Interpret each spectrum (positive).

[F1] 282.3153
282.3153 100 precursor
69.0706 14 C5H9+
95.0863 10 C7H11+
83.0862 10 C6H11+
97.1017 9 C7H13+
81.0701 6 C6H9+
123.1168 6 C9H15+
57.0707 5 C4H9+
111.1177 3 C8H15+
109.1017 3 C8H13+
67.0550 3 C5H7+
121.1013 3
107.0857 2
85.1016 2 C6H13+
71.0861 2 C5H11+
79.0548 2
55.0549 2 C4H7+
89.0603 2
177.1631 2
100.0758 2
242.2845 2 C16H36N+ loss of C3H4
240.1780 2
164.8780 1
Result: Likely formula C19H39N ([M+H]+, ion C19H40N+). RT 3.1 min.
Chance of each structure for C19H39N [M+H]+: 2-methyl-6-tridecylpiperidine, CCCCCCCCCCCCCC1CCCC(C)N1: 0.30; nonadec-7-en-1-amine, CCCCCCCCCCCC=CCCCCCCN: 0.09; other: 0.61

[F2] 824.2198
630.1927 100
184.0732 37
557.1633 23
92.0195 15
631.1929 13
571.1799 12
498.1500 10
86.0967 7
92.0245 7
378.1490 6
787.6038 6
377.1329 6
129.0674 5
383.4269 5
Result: By mass alone: 92.0245 C4H2N3+, 86.0967 C5H12N+. RT 6.6 min.

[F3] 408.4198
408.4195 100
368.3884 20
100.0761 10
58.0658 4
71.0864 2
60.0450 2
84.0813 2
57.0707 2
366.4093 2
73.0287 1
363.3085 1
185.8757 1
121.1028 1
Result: Ion formula C27H54NO+; adduct and structure open. RT 14.3 min.

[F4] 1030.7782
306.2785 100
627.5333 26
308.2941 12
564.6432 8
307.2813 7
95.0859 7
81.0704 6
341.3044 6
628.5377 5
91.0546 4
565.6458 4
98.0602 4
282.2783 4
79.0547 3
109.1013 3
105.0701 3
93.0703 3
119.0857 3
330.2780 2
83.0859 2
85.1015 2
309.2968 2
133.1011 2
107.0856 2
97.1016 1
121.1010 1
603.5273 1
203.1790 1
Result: Best ion formula, uncertain: C61H109NO9P+. RT 16.4 min.

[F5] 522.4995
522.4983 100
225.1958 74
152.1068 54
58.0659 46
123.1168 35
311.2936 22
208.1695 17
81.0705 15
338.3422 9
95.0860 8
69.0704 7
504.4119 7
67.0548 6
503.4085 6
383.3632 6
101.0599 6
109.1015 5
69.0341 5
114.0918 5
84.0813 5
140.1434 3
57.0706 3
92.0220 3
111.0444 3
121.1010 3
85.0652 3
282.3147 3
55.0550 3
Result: By mass alone: 123.1168 C9H15+, 114.0918 C6H12NO+, 109.1015 C8H13+, 101.0599 C5H9O2+, 95.0860 C7H11+, 84.0813 C5H10N+, 81.0705 C6H9+, 69.0704 C5H9+, 69.0341 C4H5O+, 67.0548 C5H7+. RT 7.1 min.

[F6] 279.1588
149.0232 100 C8H5O3+
81.0705 11 C6H9+
95.0859 10 C7H11+
223.0518 10
67.0550 10 C5H7+
57.0707 7 C4H9+
167.0338 5 C8H7O4+
109.1012 4
71.0859 3
137.1324 2
219.0579 2
69.0703 2
92.0194 1
93.0700 1
227.0829 1
107.0857 1
141.0702 1
150.0264 1
83.0859 1
92.0250 1
261.2209 1
159.0796 1
Result: [M+H]+ of C16H22O4; a weak lead is Dibutyl phthalate, CCCCOC(=O)c1ccccc1C(=O)OCCCC or something close to it. RT 6.9 min.
Chance of each structure for C16H22O4 [M+H]+: Dibutyl phthalate, CCCCOC(=O)c1ccccc1C(=O)OCCCC: 0.65; Diisobutyl phthalate, CC(C)COC(=O)c1ccccc1C(=O)OCC(C)C: 0.08; other: 0.27

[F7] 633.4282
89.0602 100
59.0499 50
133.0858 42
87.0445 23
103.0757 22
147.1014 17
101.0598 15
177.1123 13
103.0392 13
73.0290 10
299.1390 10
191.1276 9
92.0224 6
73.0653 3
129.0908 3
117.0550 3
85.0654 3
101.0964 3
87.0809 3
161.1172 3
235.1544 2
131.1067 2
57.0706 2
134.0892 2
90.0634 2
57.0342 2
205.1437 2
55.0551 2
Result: By mass alone: 133.0858 C6H13O3+, 103.0757 C5H11O2+, 103.0392 C4H7O3+, 101.0598 C5H9O2+, 89.0602 C4H9O2+, 87.0445 C4H7O2+, 73.0290 C3H5O2+. Often a marker: 133.0858 (polyethylene glycol unit), 89.0602 (polyethylene glycol unit); isomers are possible. RT 1.8 min.

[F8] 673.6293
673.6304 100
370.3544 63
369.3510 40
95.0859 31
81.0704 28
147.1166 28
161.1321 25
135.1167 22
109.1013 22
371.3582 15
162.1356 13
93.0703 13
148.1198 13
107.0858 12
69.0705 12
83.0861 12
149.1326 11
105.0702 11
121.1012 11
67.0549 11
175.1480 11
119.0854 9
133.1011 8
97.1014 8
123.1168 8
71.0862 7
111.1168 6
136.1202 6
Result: By mass alone: 149.1326 C11H17+, 135.1167 C10H15+, 133.1011 C10H13+, 123.1168 C9H15+, 121.1012 C9H13+, 119.0854 C9H11+, 111.1168 C8H15+, 109.1013 C8H13+, 107.0858 C8H11+, 105.0702 C8H9+, 97.1014 C7H13+, 95.0859 C7H11+, 93.0703 C7H9+, 83.0861 C6H11+, 81.0704 C6H9+, 71.0862 C5H11+, 69.0705 C5H9+. RT 17.1 min.

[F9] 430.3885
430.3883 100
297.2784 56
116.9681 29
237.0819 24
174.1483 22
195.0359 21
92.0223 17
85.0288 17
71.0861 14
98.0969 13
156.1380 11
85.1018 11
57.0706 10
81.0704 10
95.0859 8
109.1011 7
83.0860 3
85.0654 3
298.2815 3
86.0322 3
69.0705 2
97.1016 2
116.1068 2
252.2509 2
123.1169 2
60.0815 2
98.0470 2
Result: Likely formula C25H51NO4 ([M+H]+, ion C25H52NO4+). RT 5.0 min.

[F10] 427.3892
116.0708 100 C5H10NO2+
382.3310 60
70.0658 53 C4H8N+
92.0238 13
352.3933 11
57.0707 11 C4H9+
71.0860 10 C5H11+
58.0660 8 C3H8N+
59.0612 5 C2H7N2+
95.0860 5 C7H11+
383.3344 5
81.0706 5 C6H9+
92.0177 4
217.0183 4
120.0806 4
67.0550 3
233.0125 3
166.0859 3
129.0549 3
90.0553 3
85.1017 3
371.9761 2
80.9482 2
211.0065 2
154.8175 2
390.3336 2
324.3271 2
60.0814 2
Result: Likely formula C25H47NO3 ([M+NH4]+, ion C25H51N2O3+). RT 6.7 min.

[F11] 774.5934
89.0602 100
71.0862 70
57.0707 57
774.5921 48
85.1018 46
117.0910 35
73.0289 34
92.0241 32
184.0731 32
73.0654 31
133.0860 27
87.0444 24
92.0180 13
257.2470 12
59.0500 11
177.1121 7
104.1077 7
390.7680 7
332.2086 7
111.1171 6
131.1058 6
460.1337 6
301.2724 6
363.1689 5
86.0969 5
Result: By mass alone: 133.0860 C6H13O3+, 117.0910 C6H13O2+, 111.1171 C8H15+, 104.1077 C5H14NO+, 92.0241 C4H2N3+, 89.0602 C4H9O2+, 87.0444 C4H7O2+, 86.0969 C5H12N+, 85.1018 C6H13+, 73.0654 C4H9O+, 73.0289 C3H5O2+, 71.0862 C5H11+. Often a marker: 133.0860 (polyethylene glycol unit), 89.0602 (polyethylene glycol unit); isomers are possible. RT 4.3 min.

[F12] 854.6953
184.0731 100 C5H15NO4P+
86.0969 20 C5H12N+
854.6952 11 precursor
124.9998 10 C2H6O4P+
185.0767 4
60.0815 4
162.9553 3
104.1072 2
71.0736 2
794.5872 1
795.5897 1
Result: Likely formula C50H96NO7P ([M+H]+, ion C50H97NO7P+). RT 16.4 min.

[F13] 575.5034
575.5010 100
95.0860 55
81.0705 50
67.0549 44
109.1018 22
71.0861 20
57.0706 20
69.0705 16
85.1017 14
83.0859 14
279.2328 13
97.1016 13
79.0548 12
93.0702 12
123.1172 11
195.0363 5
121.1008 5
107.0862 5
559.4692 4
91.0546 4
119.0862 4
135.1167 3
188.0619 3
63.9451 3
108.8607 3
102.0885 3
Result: By mass alone: 123.1172 C9H15+, 119.0862 C9H11+, 109.1018 C8H13+, 107.0862 C8H11+, 97.1016 C7H13+, 95.0860 C7H11+, 93.0702 C7H9+, 91.0546 C7H7+, 85.1017 C6H13+, 83.0859 C6H11+, 81.0705 C6H9+, 79.0548 C6H7+, 71.0861 C5H11+, 69.0705 C5H9+. RT 12.5 min.

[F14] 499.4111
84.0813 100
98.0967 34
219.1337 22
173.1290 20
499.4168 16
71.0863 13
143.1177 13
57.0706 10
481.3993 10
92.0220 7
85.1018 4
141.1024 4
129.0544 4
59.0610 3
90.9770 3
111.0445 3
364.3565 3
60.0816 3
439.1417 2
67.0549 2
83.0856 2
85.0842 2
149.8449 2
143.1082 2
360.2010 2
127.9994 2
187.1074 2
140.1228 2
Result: By mass alone: 173.1290 C8H17N2O2+, 98.0967 C6H12N+, 84.0813 C5H10N+. Often a marker: 84.0813 (lysine or pipecolate immonium); isomers are possible. Tentative formulas, best first: C28H55N2O5+ (53% of fragment height). RT 6.9 min.

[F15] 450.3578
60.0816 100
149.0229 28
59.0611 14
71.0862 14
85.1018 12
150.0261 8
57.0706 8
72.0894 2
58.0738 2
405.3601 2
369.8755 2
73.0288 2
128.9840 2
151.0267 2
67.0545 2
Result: By mass alone: 85.1018 C6H13+, 71.0862 C5H11+. RT 15.6 min.

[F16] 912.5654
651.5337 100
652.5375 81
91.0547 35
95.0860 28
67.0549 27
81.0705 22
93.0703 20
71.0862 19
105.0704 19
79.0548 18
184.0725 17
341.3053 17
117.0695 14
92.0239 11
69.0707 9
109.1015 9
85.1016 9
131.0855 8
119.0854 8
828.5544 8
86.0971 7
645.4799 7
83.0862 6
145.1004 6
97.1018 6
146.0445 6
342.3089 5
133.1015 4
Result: Likely the lipid PI 40:6 (C49H83O13P, [M+H]+). What was isolated is the M+1 isotope of that ion. RT 12.8 min.

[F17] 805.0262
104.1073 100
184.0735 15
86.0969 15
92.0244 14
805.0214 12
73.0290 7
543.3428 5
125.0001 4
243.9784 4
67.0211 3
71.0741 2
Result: By mass alone: 104.1073 C5H14NO+, 92.0244 C4H2N3+, 86.0969 C5H12N+, 73.0290 C3H5O2+. Often a marker: 104.1073 (choline); isomers are possible. RT 5.0 min.

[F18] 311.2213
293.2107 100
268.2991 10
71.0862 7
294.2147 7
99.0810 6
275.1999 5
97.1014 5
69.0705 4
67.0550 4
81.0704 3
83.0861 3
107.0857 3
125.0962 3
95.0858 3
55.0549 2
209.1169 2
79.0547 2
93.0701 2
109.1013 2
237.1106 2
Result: Ion formula C18H31O4+; adduct and structure open. RT 16.5 min.

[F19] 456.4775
456.4774 100 precursor
438.4668 59 C29H60NO+ loss of H2O
109.1014 32 C8H13+
364.3926 30
58.0660 19 C3H8N+
98.0968 15 C6H12N+
420.4550 15
69.0706 9 C5H9+
439.4698 9
67.0549 6 C5H7+
99.0923 4
81.0703 4 C6H9+
57.0707 4 C4H9+
71.0862 4 C5H11+
140.1436 4 C9H18N+
85.1015 3 C6H13+
95.0861 3 C7H11+
59.0611 3
174.1481 3
342.3212 2
381.7090 2
88.0178 2
163.9224 2
92.0205 2
114.8572 2
Result: Best ion formula, uncertain: C29H62NO2+. RT 6.7 min.

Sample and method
Organism: Homo sapiens
MS platform: Q-Exactive MS
Study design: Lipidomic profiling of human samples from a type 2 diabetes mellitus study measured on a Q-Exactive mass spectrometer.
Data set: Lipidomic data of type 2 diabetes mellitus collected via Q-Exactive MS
